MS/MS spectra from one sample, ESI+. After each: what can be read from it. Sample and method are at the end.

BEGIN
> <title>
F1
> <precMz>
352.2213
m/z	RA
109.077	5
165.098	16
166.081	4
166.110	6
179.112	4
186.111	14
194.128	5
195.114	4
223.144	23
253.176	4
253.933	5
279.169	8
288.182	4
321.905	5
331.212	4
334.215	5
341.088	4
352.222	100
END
Ion C16H31N3NaO4+, likely [M+Na]+ of C16H31N3O4; structure open. This ion alone may not settle the call. Estimated probability 0.73. Retention 2.3 min.
Peaks: 109.077 C6H9N2+; 166.081 C4H12N3O4+; 186.111 C7H17NNaO3+; 194.128 C10H16N3O+; 223.144 C12H19N2O2+; 352.222 C16H31N3NaO4+ precursor

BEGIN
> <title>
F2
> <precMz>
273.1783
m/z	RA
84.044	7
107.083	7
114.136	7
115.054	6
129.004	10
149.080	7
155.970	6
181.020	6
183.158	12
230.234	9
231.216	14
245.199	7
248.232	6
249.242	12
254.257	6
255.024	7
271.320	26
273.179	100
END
Unknown. Retention 6.8 min.

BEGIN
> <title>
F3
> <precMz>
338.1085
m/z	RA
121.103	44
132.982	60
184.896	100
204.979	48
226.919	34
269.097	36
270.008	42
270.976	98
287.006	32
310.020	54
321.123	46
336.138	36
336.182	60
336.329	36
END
Tentative composition C18H18NaO5+. The selected precursor is its M+1 isotope peak. Retention 10.5 min.

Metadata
Organism: Homo sapiens
Mass spectrometer: impact
Material: feces
Extract: ethanol-water (9:1)
Clinical group: healthy
Method: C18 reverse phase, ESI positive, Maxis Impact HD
Time: day 0
Study: Malawi Legume Study
Tags: Stool, metabolomics
